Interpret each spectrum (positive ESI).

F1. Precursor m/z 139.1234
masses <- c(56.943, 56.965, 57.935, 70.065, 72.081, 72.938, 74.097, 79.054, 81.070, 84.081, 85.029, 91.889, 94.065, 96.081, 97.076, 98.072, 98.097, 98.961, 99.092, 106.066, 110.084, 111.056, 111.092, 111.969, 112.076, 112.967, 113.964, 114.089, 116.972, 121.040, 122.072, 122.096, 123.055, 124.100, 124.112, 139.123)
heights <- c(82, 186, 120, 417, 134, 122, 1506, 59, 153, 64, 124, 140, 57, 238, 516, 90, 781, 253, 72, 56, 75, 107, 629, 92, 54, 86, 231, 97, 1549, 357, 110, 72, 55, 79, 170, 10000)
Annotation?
Ion formula probably C8H15N2+. A better scan would help confirm this. Retention time: 371 s.
Annotated peaks: 70.065: C4H8N+ loss of C4H7N; 72.081: C4H10N+ loss of C4H5N; 74.097: C4H12N+ loss of C4H3N; 81.070: C6H9+ loss of C2H6N2; 84.081: C5H10N+ loss of C3H5N; 96.081: C6H10N+ loss of C2H5N; 97.076: C5H9N2+ loss of C3H6; 98.097: C6H12N+ loss of C2H3N; 99.092: C5H11N2+ loss of C3H4; 111.092: C6H11N2+ loss of C2H4; 122.096: C8H12N+ loss of NH3; 139.123: C8H15N2+ (precursor)

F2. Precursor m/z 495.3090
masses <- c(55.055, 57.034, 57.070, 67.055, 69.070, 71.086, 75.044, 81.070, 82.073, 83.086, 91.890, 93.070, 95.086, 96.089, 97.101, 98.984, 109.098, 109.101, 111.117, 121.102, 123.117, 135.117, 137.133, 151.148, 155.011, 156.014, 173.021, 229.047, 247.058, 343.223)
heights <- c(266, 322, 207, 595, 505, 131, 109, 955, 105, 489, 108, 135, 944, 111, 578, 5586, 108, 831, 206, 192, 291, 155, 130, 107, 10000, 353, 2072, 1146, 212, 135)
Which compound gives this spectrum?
Ion C24H48O8P+, likely [M+H]+ of C24H47O8P; structure open. Class: Glycerophospholipids. Retention time: 370 s.
Annotated peaks: 67.055: C5H7+; 69.070: C5H9+; 81.070: C6H9+; 83.086: C6H11+; 95.086: C7H11+; 97.101: C7H13+; 98.984: H4O4P+; 109.101: C8H13+; 155.011: C3H8O5P+; 173.021: C3H10O6P+; 229.047: C6H14O7P+

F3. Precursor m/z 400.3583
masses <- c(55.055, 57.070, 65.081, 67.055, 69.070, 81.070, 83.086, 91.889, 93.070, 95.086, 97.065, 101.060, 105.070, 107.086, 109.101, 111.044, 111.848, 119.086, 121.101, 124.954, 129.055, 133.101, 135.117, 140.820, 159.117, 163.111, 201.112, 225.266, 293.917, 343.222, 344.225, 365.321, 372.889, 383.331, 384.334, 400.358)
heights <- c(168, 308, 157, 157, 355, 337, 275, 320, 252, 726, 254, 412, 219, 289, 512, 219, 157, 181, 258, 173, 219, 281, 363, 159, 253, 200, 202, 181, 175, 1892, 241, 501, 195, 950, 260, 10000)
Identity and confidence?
Mass differences fit NH3 to 383.331, H2O + NH3 to 365.321. By mass alone: 159.117 C12H15+, 135.117 C10H15+, 133.101 C10H13+, 129.055 C6H9O3+, 121.101 C9H13+, 119.086 C9H11+, 111.044 C6H7O2+, 109.101 C8H13+, 107.086 C8H11+, 105.070 C8H9+, 101.060 C5H9O2+, 97.065 C6H9O+, 95.086 C7H11+, 93.070 C7H9+, 83.086 C6H11+, 81.070 C6H9+, 69.070 C5H9+, 67.055 C5H7+, 57.070 C4H9+, 55.055 C4H7+. No formula scored well. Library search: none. Retention time: 368 s.

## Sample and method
Source: Homo sapiens
Mass spectrometer: Q Exactive
Preparation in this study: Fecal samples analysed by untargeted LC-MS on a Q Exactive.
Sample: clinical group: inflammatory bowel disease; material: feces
Study: IBD Stool Samples Metabolomics
